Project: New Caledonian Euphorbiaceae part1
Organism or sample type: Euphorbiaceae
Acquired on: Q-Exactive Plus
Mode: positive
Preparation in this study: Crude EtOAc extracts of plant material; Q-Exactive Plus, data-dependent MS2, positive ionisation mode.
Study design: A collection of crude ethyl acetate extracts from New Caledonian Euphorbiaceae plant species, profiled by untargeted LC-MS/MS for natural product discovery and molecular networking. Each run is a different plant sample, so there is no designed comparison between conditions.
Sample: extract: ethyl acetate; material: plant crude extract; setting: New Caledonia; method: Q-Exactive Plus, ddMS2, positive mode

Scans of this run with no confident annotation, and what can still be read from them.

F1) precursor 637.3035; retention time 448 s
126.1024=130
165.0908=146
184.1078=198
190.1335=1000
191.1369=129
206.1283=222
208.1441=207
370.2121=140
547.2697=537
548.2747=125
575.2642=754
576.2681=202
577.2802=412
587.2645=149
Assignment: No formula scored well. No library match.

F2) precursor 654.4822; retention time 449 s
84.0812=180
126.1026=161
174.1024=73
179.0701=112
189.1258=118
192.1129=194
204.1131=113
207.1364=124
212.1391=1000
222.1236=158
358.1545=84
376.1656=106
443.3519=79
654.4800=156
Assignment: Small ions: 174.1024 C10H12N3+, 84.0812 C5H10N+. Commonly read as 84.0812 (lysine or pipecolate immonium), though other structures fit. No formula scored well. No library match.

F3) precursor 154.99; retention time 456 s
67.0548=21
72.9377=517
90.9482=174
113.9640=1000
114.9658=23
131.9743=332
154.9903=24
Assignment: Likely inorganic or metal-containing ion. Confidence 0.80.

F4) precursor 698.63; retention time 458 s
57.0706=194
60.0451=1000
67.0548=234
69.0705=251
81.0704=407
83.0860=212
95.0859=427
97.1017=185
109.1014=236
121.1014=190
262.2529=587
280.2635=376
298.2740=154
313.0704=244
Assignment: Small ions: 121.1014 C9H13+, 109.1014 C8H13+, 97.1017 C7H13+, 95.0859 C7H11+, 83.0860 C6H11+, 81.0704 C6H9+, 69.0705 C5H9+, 67.0548 C5H7+, 60.0451 C2H6NO+. No formula scored well. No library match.

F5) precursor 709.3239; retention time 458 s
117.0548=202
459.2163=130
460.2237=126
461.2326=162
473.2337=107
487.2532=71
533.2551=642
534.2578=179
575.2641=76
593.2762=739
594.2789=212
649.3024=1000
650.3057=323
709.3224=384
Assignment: Small ions: 117.0548 C5H9O3+. No formula scored well. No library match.

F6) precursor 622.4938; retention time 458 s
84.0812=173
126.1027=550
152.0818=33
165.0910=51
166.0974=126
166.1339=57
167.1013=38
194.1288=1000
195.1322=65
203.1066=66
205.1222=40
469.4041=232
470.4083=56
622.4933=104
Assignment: Small ions: 166.1339 C9H16N3+, 166.0974 C8H12N3O+, 84.0812 C5H10N+. Commonly read as 84.0812 (lysine or pipecolate immonium), though other structures fit. No formula scored well. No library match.

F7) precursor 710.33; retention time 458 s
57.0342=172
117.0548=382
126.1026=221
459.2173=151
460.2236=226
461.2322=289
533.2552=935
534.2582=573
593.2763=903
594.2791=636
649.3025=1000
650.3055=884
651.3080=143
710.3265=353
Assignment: Small ions: 117.0548 C5H9O3+, 57.0342 C3H5O+. No formula scored well. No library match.

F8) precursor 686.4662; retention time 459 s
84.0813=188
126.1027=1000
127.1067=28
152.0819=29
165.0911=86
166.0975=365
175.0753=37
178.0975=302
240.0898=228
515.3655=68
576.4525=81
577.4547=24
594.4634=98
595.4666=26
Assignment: Small ions: 166.0975 C8H12N3O+, 84.0813 C5H10N+. Commonly read as 84.0813 (lysine or pipecolate immonium), though other structures fit. No formula scored well. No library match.
